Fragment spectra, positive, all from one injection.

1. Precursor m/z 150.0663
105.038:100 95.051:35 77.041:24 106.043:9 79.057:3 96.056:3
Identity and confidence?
Likely formula C7H7N3O ([M+H]+, ion C7H8N3O+). Some main peaks are unassigned, so the spectrum may be mixed. RT = 2.7 min

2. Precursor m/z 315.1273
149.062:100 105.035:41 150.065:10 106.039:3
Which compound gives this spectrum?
Tentative composition C18H19O5+. Some main peaks are unassigned, so the spectrum may be mixed. RT = 2.1 min

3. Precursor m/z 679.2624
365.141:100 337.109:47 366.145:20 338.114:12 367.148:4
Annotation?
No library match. Tentative formulas, best first: C33H43O15+ (97% of fragment height). RT = 1.8 min

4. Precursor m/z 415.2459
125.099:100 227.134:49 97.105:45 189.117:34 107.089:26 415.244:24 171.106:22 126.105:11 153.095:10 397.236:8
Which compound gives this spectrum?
Tentative composition C23H36NaO5+. Another ion of the same compound would help confirm this. Some main peaks are unassigned, so the spectrum may be mixed. RT = 4.9 min

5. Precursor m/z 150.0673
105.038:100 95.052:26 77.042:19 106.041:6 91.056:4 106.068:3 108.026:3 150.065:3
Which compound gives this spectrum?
Likely formula C7H7N3O ([M+H]+, ion C7H8N3O+). Some main peaks are unassigned, so the spectrum may be mixed. RT = 3.3 min

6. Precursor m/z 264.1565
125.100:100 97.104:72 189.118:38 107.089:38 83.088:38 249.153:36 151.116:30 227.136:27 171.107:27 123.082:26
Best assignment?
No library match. No formula scored well. RT = 3.4 min

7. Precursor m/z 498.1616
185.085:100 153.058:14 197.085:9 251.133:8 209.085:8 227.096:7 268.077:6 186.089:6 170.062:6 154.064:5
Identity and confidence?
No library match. Tentative formulas, best first: C22H28NO12+ (93% of fragment height). RT = 2.5 min

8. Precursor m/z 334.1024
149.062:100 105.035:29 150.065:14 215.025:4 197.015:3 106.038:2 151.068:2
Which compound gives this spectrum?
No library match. Tentative formulas, best first: C16H17FN3O2S+ (94% of fragment height). RT = 2.0 min

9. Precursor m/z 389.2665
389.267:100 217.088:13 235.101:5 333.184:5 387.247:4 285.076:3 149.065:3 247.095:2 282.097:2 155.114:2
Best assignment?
Tentative composition C24H37O4+. RT = 4.2 min

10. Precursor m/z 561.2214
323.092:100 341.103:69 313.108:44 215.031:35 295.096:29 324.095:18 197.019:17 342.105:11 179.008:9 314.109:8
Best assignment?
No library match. Tentative formulas, best first: C31H33N2O8+ (95% of fragment height). RT = 4.6 min

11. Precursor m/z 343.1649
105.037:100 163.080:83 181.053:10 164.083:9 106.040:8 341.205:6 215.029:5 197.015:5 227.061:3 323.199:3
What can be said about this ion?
Tentative composition C19H23N2O4+. This scan alone may not settle the call. Some main peaks are unassigned, so the spectrum may be mixed. RT = 3.2 min

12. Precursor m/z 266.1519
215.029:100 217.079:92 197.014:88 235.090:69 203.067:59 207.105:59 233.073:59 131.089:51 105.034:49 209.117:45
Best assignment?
Composition C16H21NNaO+; not identified further. Another ion of the same compound would help confirm this. Some main peaks are unassigned, so the spectrum may be mixed. RT = 3.0 min

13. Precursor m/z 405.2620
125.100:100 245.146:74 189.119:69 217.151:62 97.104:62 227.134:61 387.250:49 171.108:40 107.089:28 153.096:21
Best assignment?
Tentative composition C24H37O5+. This scan alone may not settle the call. Some main peaks are unassigned, so the spectrum may be mixed. RT = 4.7 min

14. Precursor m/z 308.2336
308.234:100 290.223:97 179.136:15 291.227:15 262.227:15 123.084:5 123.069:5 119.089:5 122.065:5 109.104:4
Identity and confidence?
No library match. Tentative formulas, best first: C17H30N3O2+ (34% of fragment height). Top candidate: [M+H]+ of C17H29N3O2. Under C17H30N3O2+: fragment formulas: 290.223 C17H28N3O+, 262.227 C16H28N3+. Mass differences fit H2O to 290.223, CH2O2 to 262.227. RT = 4.2 min

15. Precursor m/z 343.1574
163.077:100[C10H11O2+] 105.035:90[C7H5O+] 164.079:11 106.038:8 149.060:4 257.073:4 181.050:3 215.026:3
Identity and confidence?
[M+H]+ of C20H22O5; best candidate, uncertain: Di(propylene glycol) dibenzoate, CC(COCC(C)OC(=O)c1ccccc1)OC(=O)c1ccccc1. Class: Benzene and substituted derivatives. (p = 0.61). RT = 1.7 min.
Chance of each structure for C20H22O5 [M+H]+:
Di(propylene glycol) dibenzoate, CC(COCC(C)OC(=O)c1ccccc1)OC(=O)c1ccccc1 (61%)
2-(2-benzoyloxypropoxy)propyl benzoate, CC(COC(=O)c1ccccc1)OCC(C)OC(=O)c1ccccc1 (11%)
3-(3-benzoyloxypropoxy)propyl benzoate, O=C(OCCCOCCCOC(=O)c1ccccc1)c1ccccc1 (10%)
2-(1-benzoyloxypropan-2-yloxy)propyl benzoate, CC(COC(=O)c1ccccc1)OC(C)COC(=O)c1ccccc1 (9%)
other (9%)

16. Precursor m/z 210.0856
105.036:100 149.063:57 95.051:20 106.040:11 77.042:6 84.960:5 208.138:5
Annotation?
Tentative composition C11H13O4+. The selected precursor is its M+1 isotope peak. RT = 2.3 min

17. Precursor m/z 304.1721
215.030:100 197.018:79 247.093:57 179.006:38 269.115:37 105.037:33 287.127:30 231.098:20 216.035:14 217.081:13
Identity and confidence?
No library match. No formula scored well. RT = 4.7 min

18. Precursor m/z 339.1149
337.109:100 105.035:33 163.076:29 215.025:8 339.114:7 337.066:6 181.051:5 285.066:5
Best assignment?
[M+Na]+ of C18H18O5; best candidate, uncertain: Diethylene glycol dibenzoate, O=C(OCCOCCOC(=O)c1ccccc1)c1ccccc1. The selected precursor is its M+2 isotope peak. (p = 0.63). RT = 1.9 min

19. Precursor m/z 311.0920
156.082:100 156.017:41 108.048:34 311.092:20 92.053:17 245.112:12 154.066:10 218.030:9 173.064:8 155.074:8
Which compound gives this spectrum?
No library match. No formula scored well. RT = 3.8 min

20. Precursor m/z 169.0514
111.009:100[C5H3O3+] 141.057:47[C7H9O3+] 126.034:22 84.961:14 69.000:14 154.029:4 98.036:4 105.043:3 102.969:3 112.011:3
Annotation?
[M+H]+ of C8H8O4; probably 2,6-Dimethoxyquinone, COC1=CC(=O)C=C(OC)C1=O or a near isomer. This scan alone may not settle the call. (p = 0.77). RT = 1.7 min.
Chance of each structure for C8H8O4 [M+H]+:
2,6-Dimethoxyquinone, COC1=CC(=O)C=C(OC)C1=O (43%)
5,6-dimethoxyfuro[3,2-b]furan, COc1oc2ccoc2c1OC (5%)
1-(3-acetyl-1,4-dioxin-2-yl)ethanone, CC(=O)C1=C(C(C)=O)OC=CO1 (4%)
other (48%)

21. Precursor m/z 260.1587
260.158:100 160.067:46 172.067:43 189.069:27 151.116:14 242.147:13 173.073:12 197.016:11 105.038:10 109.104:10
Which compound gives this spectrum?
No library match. No formula scored well. Mass differences fit H2O to 242.147. RT = 3.4 min

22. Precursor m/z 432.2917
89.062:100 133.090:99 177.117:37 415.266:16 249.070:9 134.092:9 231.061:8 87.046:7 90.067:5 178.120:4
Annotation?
Tentative composition C24H38N3O4+. This scan alone may not settle the call. (p = 0.67). RT = 3.0 min

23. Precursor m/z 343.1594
105.035:100[C7H5O+] 163.077:99[C10H11O2+] 185.084:52 153.057:41 154.065:14 164.082:10 125.061:9[C7H9O2+] 106.039:7 95.051:3 215.030:3
What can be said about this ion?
[M+H]+ of C20H22O5; probably Di(propylene glycol) dibenzoate, CC(COCC(C)OC(=O)c1ccccc1)OC(=O)c1ccccc1 or a near isomer. (p = 0.74). RT = 2.2 min.
Chance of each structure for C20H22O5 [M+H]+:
Di(propylene glycol) dibenzoate, CC(COCC(C)OC(=O)c1ccccc1)OC(=O)c1ccccc1 (41%)
2-(2-benzoyloxypropoxy)propyl benzoate, CC(COC(=O)c1ccccc1)OCC(C)OC(=O)c1ccccc1 (19%)
3-(3-benzoyloxypropoxy)propyl benzoate, O=C(OCCCOCCCOC(=O)c1ccccc1)c1ccccc1 (9%)
2-(1-benzoyloxypropan-2-yloxy)propyl benzoate, CC(COC(=O)c1ccccc1)OC(C)COC(=O)c1ccccc1 (7%)
other (24%)

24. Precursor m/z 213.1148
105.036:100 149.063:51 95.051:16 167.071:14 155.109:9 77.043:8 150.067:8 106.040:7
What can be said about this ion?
Composition C11H17O4+; not identified further. This scan alone may not settle the call. Some main peaks are unassigned, so the spectrum may be mixed. RT = 2.4 min

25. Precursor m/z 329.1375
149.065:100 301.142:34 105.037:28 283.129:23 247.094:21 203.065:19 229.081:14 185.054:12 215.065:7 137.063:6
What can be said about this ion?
Tentative composition C19H21O5+. This scan alone may not settle the call. Some main peaks are unassigned, so the spectrum may be mixed. RT = 3.4 min

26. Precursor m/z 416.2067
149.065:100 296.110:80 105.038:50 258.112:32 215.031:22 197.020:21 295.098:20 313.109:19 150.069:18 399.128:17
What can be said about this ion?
Tentative composition C23H30NO6+. Another ion of the same compound would help confirm this. Some main peaks are unassigned, so the spectrum may be mixed. RT = 4.5 min

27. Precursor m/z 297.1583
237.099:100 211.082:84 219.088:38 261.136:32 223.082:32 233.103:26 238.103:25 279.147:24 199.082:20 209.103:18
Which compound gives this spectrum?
Tentative composition C18H21N2O2+. This scan alone may not settle the call. Some main peaks are unassigned, so the spectrum may be mixed. RT = 3.6 min

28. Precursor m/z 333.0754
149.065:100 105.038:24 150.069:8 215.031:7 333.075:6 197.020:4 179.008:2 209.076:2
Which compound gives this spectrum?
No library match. Tentative formulas, best first: C12H17N2O7S+ (94% of fragment height). RT = 3.9 min

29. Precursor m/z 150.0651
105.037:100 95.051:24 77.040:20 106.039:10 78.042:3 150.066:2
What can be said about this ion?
Tentative composition C7H8N3O+. This scan alone may not settle the call. Some main peaks are unassigned, so the spectrum may be mixed. RT = 2.1 min

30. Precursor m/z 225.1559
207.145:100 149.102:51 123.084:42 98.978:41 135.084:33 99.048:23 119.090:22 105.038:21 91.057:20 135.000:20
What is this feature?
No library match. No formula scored well. Mass differences fit H2O to 207.145. RT = 3.6 min

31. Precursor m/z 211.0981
105.035:100[C7H5O+ benzoyl] 149.062:47[C9H9O2+ (*CCOC(=O)c1ccccc1)] 95.051:13[C6H7O+] 106.038:9 150.061:4 77.042:3 84.963:2 96.057:2
Which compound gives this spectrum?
[M+H]+ of C11H14O4, probably 2-(2-Hydroxyethoxy)ethyl benzoate, O=C(OCCOCCO)c1ccccc1. Class: Benzene and substituted derivatives. (p = 0.75). RT = 1.7 min.
Chance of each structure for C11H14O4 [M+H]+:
2-(2-Hydroxyethoxy)ethyl benzoate, O=C(OCCOCCO)c1ccccc1 (75%)
other (25%)

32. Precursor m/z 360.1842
163.077:100[C10H11O2+] 105.034:82[C7H5O+] 181.051:22[C9H9O4+] 164.079:6 197.015:5 215.024:4 285.074:4
Identity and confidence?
[M+NH4]+ of C20H22O5; best candidate, uncertain: Di(propylene glycol) dibenzoate, CC(COCC(C)OC(=O)c1ccccc1)OC(=O)c1ccccc1. Class: Benzene and substituted derivatives. (p = 0.62). RT = 1.7 min.
Chance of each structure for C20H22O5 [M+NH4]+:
Di(propylene glycol) dibenzoate, CC(COCC(C)OC(=O)c1ccccc1)OC(=O)c1ccccc1 (62%)
2-(2-benzoyloxypropoxy)propyl benzoate, CC(COC(=O)c1ccccc1)OCC(C)OC(=O)c1ccccc1 (14%)
2-(1-benzoyloxypropan-2-yloxy)propyl benzoate, CC(COC(=O)c1ccccc1)OC(C)COC(=O)c1ccccc1 (6%)
3-(3-benzoyloxypropoxy)propyl benzoate, O=C(OCCCOCCCOC(=O)c1ccccc1)c1ccccc1 (4%)
other (14%)

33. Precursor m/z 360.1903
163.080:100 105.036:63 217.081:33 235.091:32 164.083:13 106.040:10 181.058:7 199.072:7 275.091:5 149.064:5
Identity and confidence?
Tentative composition C19H26N3O4+. Another ion of the same compound would help confirm this. Some main peaks are unassigned, so the spectrum may be mixed. RT = 3.0 min

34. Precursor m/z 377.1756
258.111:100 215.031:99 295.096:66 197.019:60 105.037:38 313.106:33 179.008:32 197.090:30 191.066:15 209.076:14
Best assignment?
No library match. Tentative formulas, best first: C16H29N2O6S+ (89% of fragment height). RT = 4.7 min

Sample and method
Organism or sample type: Homo sapiens
Instrument: maXis
Preparation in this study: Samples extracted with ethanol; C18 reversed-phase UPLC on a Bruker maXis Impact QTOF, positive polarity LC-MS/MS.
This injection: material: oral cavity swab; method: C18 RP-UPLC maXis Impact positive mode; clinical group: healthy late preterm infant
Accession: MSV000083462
